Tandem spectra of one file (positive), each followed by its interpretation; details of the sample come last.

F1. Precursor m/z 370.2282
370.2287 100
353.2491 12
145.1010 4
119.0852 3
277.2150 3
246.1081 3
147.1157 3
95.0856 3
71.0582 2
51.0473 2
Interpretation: By mass alone: 145.1010 C11H13+, 119.0852 C9H11+, 95.0856 C7H11+. Formula: undetermined. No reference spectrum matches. RT 4.3 min.

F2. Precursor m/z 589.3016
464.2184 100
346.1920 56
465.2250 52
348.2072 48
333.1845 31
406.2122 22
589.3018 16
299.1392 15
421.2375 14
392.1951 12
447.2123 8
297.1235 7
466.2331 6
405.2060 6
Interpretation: Likely formula C33H40N4O6 ([M+H]+, ion C33H41N4O6+). Class: Tetrapyrroles and derivatives. (p = 0.84). RT 4.3 min.
Peak formulas, by exact mass: 297.1235: C17H17N2O3+ | 299.1392: C17H19N2O3+ | 333.1845: C23H25O2+ | 346.1920: C22H24N3O+ | 348.2072: C22H26N3O+ | 392.1951: C20H28N2O6+• | 405.2060: C26H29O4+ | 406.2122: C24H28N3O3+ | 464.2184: C26H30N3O5+ | 465.2250: C26H31N3O5+• | 466.2331: C26H32N3O5+ | 589.3018: C33H41N4O6+ precursor
Possible structures for C33H40N4O6 [M+H]+ (probability): CC=C1C(=CC2=NC(=Cc3[nH]c(CC4NC(=O)C(CC)=C4C)c(C)c3CCC(=O)O)C(CCC(=O)O)=C2C)NC(=O)C1C (in silico) 0.10 | something else 0.90

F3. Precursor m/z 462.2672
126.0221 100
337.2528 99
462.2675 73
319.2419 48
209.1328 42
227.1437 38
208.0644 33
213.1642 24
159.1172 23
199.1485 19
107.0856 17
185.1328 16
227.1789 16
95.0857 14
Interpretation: Ion formula probably C26H40NO4S+. (p = 0.64). RT 4.3 min.
Peak formulas, by exact mass: 95.0857: C7H11+ | 107.0856: C8H11+ | 126.0221: C2H8NO3S+ | 159.1172: C12H15+ | 185.1328: C14H17+ | 199.1485: C15H19+ | 208.0644: C7H14NO4S+ | 209.1328: C16H17+ | 213.1642: C16H21+ | 227.1437: C16H19O+ | 227.1789: C17H23+ | 319.2419: C24H31+ | 337.2528: C24H33O+ | 462.2675: C26H40NO4S+ precursor

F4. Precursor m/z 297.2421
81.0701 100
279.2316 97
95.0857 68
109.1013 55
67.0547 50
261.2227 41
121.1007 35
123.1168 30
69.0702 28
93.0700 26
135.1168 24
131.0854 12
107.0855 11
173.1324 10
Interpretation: Tentatively the lipid FA 18:1;O2 (C18H34O4, [M+H-H2O]+). (p = 0.55). RT 4.3 min.
Peak formulas, by exact mass: 67.0547: C5H7+ | 69.0702: C5H9+ | 81.0701: C6H9+ | 93.0700: C7H9+ | 95.0857: C7H11+ | 107.0855: C8H11+ | 109.1013: C8H13+ | 121.1007: C9H13+ | 123.1168: C9H15+ | 131.0854: C10H11+ | 135.1168: C10H15+ | 261.2227: C18H29O+ (2 H2O lost) | 279.2316: C18H31O2+ (H2O lost)

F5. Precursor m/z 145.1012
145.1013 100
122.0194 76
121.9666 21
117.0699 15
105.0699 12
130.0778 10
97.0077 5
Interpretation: Ion formula C11H13+; adduct and structure open. This scan alone may not settle the call. RT 4.4 min.

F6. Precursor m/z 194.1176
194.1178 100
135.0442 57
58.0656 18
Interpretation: Tentatively (4-carboxyphenyl)methyl-trimethylazanium, C[N+](C)(C)Cc1ccc(C(=O)O)cc1 (C11H16NO2, [M]+). (p = 0.57). RT 4.5 min.
Peak formulas, by exact mass: 58.0656: C3H8N+ | 135.0442: C8H7O2+ (C3H9N lost) | 194.1178: C11H16NO2+ precursor
Possible structures for C11H16NO2 [M]+ (probability): (4-carboxyphenyl)methyl-trimethylazanium, C[N+](C)(C)Cc1ccc(C(=O)O)cc1 0.57 | (3-carboxyphenyl)methyl-trimethylazanium, C[N+](C)(C)Cc1cccc(C(=O)O)c1 0.06 | something else 0.37

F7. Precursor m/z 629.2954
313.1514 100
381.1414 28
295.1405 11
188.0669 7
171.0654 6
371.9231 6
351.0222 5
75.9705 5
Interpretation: Likely formula C33H42N4O7 ([M+Na]+, ion C33H42N4NaO7+). Class: Tetrapyrroles and derivatives. (p = 0.80). RT 4.5 min.
Peak formulas, by exact mass: 171.0654: C8H11O4+ | 188.0669: C6H10N3O4+ | 295.1405: C13H19N4O4+ | 351.0222: C15H8N2NaO7+

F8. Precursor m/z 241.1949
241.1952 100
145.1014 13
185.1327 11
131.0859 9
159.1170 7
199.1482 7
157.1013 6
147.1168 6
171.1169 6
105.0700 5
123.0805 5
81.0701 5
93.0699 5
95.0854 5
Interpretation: Likely formula C18H28O2 ([M+H-2H2O]+, ion C18H25+). (p = 0.81). RT 4.5 min.
Peak formulas, by exact mass: 81.0701: C6H9+ | 93.0699: C7H9+ | 95.0854: C7H11+ | 105.0700: C8H9+ | 131.0859: C10H11+ | 145.1014: C11H13+ (C7H12 lost) | 147.1168: C11H15+ (C7H10 lost) | 157.1013: C12H13+ (C6H12 lost) | 159.1170: C12H15+ (C6H10 lost) | 171.1169: C13H15+ (C5H10 lost) | 185.1327: C14H17+ (C4H8 lost) | 199.1482: C15H19+ (C3H6 lost) | 241.1952: C18H25+ precursor
Possible structures (probability): 19 norandrosterone, CC12CCC3C4CCC(O)CC4CCC3C1CCC2=O as [M+H-2H2O]+ 0.26 | CC1=C2CCC3C4=C(CCC3C2CC1)CC(O)CC4 as [M+H-H2O]+ 0.08 | CC12CCC3C4=C(CCCC4)CCC3C1CCC2=O as [M+H-H2O]+ 0.03 | something else 0.63

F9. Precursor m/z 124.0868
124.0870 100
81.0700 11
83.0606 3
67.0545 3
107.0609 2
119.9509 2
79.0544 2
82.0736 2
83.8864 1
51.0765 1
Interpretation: Ion formula C6H10N3+; adduct and structure open. RT 4.6 min.

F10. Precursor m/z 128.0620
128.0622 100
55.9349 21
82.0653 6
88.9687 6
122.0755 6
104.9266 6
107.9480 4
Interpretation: Likely inorganic or metal-containing ion. This scan alone may not settle the call. (p = 0.78). RT 4.6 min.

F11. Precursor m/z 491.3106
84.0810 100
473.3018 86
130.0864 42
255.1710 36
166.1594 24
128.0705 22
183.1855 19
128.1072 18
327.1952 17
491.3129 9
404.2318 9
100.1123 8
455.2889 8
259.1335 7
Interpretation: Ion formula probably C27H43N2O6+. (p = 0.77). RT 4.6 min.
Peak formulas, by exact mass: 84.0810: C5H10N+ | 100.1123: C6H14N+ | 128.0705: C6H10NO2+ | 128.1072: C7H14NO+ | 130.0864: C6H12NO2+ | 166.1594: C11H20N+ | 183.1855: C11H23N2+ | 255.1710: C13H23N2O3+ | 259.1335: C16H19O3+ | 327.1952: C21H27O3+ | 473.3018: C27H41N2O5+ (H2O lost) | 491.3129: C27H43N2O6+ precursor

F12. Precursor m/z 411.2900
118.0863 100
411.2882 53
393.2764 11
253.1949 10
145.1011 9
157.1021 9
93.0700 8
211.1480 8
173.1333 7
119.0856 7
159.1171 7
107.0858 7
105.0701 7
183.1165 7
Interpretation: Ion formula probably C27H39O3+. Some main peaks are unassigned, so the spectrum may be mixed. RT 4.6 min.

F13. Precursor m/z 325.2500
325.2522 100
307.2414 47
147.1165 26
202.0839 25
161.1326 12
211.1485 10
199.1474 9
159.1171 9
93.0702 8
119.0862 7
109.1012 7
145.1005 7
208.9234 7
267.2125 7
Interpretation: Ion formula probably C23H33O+. (p = 0.70). RT 4.7 min.
Peak formulas, by exact mass: 93.0702: C7H9+ | 109.1012: C8H13+ | 119.0862: C9H11+ | 145.1005: C11H13+ | 147.1165: C11H15+ | 159.1171: C12H15+ | 161.1326: C12H17+ | 199.1474: C15H19+ | 211.1485: C16H19+ | 307.2414: C23H31+ (H2O lost) | 325.2522: C23H33O+ precursor

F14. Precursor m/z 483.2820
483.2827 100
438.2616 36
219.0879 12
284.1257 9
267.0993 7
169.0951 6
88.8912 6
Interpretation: Likely formula C26H40N2O5 ([M+Na]+, ion C26H40N2NaO5+). This ion alone may not settle the call. (p = 0.71). RT 4.7 min.
Peak formulas, by exact mass: 169.0951: C6H14N2NaO2+ | 267.0993: C15H16NaO3+ | 284.1257: C15H19NNaO3+ | 438.2616: C25H37NNaO4+ (CH3NO lost) | 483.2827: C26H40N2NaO5+ precursor

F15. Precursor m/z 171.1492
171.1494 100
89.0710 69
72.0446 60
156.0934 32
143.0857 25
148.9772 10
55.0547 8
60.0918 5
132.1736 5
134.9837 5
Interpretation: Tentatively 3-Cyclohexyl-1,1-dimethylurea, CN(C)C(=O)NC1CCCCC1 (C9H18N2O, [M+H]+). (p = 0.54). RT 4.8 min.
Peak formulas, by exact mass: 55.0547: C4H7+ | 72.0446: C3H6NO+ (C6H13N lost) | 89.0710: C3H9N2O+ (C6H10 lost) | 171.1494: C9H19N2O+ precursor
Possible structures for C9H18N2O [M+H]+ (probability): 3-Cyclohexyl-1,1-dimethylurea, CN(C)C(=O)NC1CCCCC1 0.54 | something else 0.46

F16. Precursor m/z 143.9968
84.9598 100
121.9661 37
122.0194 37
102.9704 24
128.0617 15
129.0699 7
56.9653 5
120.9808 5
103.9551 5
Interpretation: Likely inorganic or metal-containing ion. (p = 0.80). RT 4.8 min.

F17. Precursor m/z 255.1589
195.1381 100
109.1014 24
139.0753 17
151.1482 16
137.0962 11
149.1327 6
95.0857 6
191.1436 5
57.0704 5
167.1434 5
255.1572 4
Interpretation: Likely formula C14H22O4 ([M+H]+, ion C14H23O4+). (p = 0.90). RT 4.8 min.
Peak formulas, by exact mass: 57.0704: C4H9+ | 95.0857: C7H11+ | 109.1014: C8H13+ | 137.0962: C9H13O+ | 139.0753: C8H11O2+ | 149.1327: C11H17+ | 151.1482: C11H19+ | 167.1434: C11H19O+ (C3H4O3 lost) | 191.1436: C13H19O+ (CH2O2 + H2O lost) | 195.1381: C12H19O2+ (C2H4O2 lost) | 255.1572: C14H23O4+ precursor

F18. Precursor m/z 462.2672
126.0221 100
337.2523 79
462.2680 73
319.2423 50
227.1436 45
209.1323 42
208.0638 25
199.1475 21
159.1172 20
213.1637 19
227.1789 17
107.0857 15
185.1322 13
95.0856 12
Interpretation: Ion formula probably C26H40NO4S+. (p = 0.64). RT 4.8 min.
Peak formulas, by exact mass: 95.0856: C7H11+ | 107.0857: C8H11+ | 126.0221: C2H8NO3S+ | 159.1172: C12H15+ | 185.1322: C14H17+ | 199.1475: C15H19+ | 208.0638: C7H14NO4S+ | 209.1323: C16H17+ | 213.1637: C16H21+ | 227.1436: C16H19O+ | 227.1789: C17H23+ | 319.2423: C24H31+ | 337.2523: C24H33O+ | 462.2680: C26H40NO4S+ precursor

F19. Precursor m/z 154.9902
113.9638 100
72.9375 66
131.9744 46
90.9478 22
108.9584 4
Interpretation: Likely inorganic or metal-containing ion. (p = 0.80). RT 4.9 min.

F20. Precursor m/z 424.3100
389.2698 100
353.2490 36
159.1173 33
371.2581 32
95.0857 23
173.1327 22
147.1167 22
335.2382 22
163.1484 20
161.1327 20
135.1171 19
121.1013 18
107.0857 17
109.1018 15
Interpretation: By mass alone: 173.1327 C13H17+, 163.1484 C12H19+, 161.1327 C12H17+, 159.1173 C12H15+, 147.1167 C11H15+, 135.1171 C10H15+, 121.1013 C9H13+, 109.1018 C8H13+, 107.0857 C8H11+, 95.0857 C7H11+. Formula: undetermined. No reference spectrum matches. RT 4.9 min.

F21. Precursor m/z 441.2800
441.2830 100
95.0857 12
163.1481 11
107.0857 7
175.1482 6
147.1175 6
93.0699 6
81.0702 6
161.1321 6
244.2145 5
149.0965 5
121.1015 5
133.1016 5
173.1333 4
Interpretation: By mass alone: 173.1333 C13H17+, 163.1481 C12H19+, 161.1321 C12H17+, 149.0965 C10H13O+, 147.1175 C11H15+, 133.1016 C10H13+, 121.1015 C9H13+, 107.0857 C8H11+, 95.0857 C7H11+, 93.0699 C7H9+, 81.0702 C6H9+. Candidate ion formulas, none certain: C31H37O2+ (score 0.15, explains 79%). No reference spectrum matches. RT 4.9 min.

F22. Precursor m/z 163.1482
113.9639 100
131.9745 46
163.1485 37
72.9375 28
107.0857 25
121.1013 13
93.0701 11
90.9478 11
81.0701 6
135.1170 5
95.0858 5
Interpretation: Ion formula C12H19+; adduct and structure open. This scan alone may not settle the call. Some main peaks are unassigned, so the spectrum may be mixed. RT 5.0 min.

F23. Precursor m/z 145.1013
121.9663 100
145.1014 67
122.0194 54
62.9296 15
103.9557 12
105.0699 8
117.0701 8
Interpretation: Ion formula C11H13+; adduct and structure open. This scan alone may not settle the call. Some main peaks are unassigned, so the spectrum may be mixed. RT 5.1 min.

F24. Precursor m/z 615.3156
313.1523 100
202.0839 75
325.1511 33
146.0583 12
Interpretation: [M+Na]+ of C33H44N4O6, probably Urobilinogen, CCC1=C(C)C(Cc2[nH]c(Cc3[nH]c(CC4NC(=O)C(C)=C4CC)c(C)c3CCC(=O)O)c(CCC(=O)O)c2C)NC1=O. Class: Tetrapyrroles and derivatives. (p = 0.73). RT 5.1 min.
Peak formulas, by exact mass: 146.0583: C7H9NNaO+ | 202.0839: C10H13NNaO2+ | 325.1511: C14H21N4O5+
Possible structures for C33H44N4O6 [M+Na]+ (probability): Urobilinogen, CCC1=C(C)C(Cc2[nH]c(Cc3[nH]c(CC4NC(=O)C(C)=C4CC)c(C)c3CCC(=O)O)c(CCC(=O)O)c2C)NC1=O 0.73 | CCC1=C(C)C(Cc2[nH]c(Cc3[nH]c(CC4NC(=O)C(CC)=C4C)c(C)c3CCC(=O)O)c(CCC(=O)O)c2C)NC1=O 0.08 | something else 0.19

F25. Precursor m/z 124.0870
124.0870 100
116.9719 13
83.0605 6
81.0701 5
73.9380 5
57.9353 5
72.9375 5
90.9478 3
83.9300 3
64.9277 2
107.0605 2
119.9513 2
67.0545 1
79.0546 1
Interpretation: Ion formula C6H10N3+; adduct and structure open. RT 5.1 min.

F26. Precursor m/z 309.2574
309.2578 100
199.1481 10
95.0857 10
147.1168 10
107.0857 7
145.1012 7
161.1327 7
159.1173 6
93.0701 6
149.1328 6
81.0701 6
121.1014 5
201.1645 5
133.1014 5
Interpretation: Ion formula probably C23H33+. This scan alone may not settle the call. (p = 0.75). RT 5.1 min.
Peak formulas, by exact mass: 81.0701: C6H9+ | 93.0701: C7H9+ | 95.0857: C7H11+ | 107.0857: C8H11+ | 121.1014: C9H13+ | 133.1014: C10H13+ | 145.1012: C11H13+ | 147.1168: C11H15+ | 149.1328: C11H17+ | 159.1173: C12H15+ | 161.1327: C12H17+ | 199.1481: C15H19+ | 201.1645: C15H21+ | 309.2578: C23H33+ precursor

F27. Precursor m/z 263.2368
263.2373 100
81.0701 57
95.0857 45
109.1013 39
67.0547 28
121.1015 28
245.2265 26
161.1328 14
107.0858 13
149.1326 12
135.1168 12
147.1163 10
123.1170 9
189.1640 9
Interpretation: Ion formula C18H31O+; adduct and structure open. Class: Fatty Acyls. (p = 1.00). RT 5.2 min.
Peak formulas, by exact mass: 67.0547: C5H7+ | 81.0701: C6H9+ | 95.0857: C7H11+ | 107.0858: C8H11+ | 109.1013: C8H13+ | 121.1015: C9H13+ | 123.1170: C9H15+ | 135.1168: C10H15+ | 147.1163: C11H15+ | 149.1326: C11H17+ | 161.1328: C12H17+ | 189.1640: C14H21+ (C4H10O lost) | 245.2265: C18H29+ (H2O lost) | 263.2373: C18H31O+ precursor

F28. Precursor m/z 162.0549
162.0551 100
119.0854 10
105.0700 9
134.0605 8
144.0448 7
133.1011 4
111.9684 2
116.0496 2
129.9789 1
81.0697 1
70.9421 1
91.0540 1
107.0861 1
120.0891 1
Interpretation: Likely formula C9H7NO2 ([M+H]+, ion C9H8NO2+). RT 5.2 min.

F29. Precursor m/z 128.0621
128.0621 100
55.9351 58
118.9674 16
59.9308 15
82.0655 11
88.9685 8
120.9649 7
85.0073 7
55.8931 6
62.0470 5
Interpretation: Likely inorganic or metal-containing ion. (p = 0.80). RT 5.2 min.

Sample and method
Source: Mus musculus
Acquired on: Q Exactive
Latitude and longitude as deposited: 40.10 N, 107.25 W
Treatment: vehicle (borate-buffered saline)
Material: feces
Social defeat: SD
Time: day 62
Setting: chronic disruption of rhythms
Method: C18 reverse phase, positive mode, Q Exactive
Strain: C57BL/6N
Study: ONR Primary - Stool
Tags: GNPS, stool, sleep, metabolomics
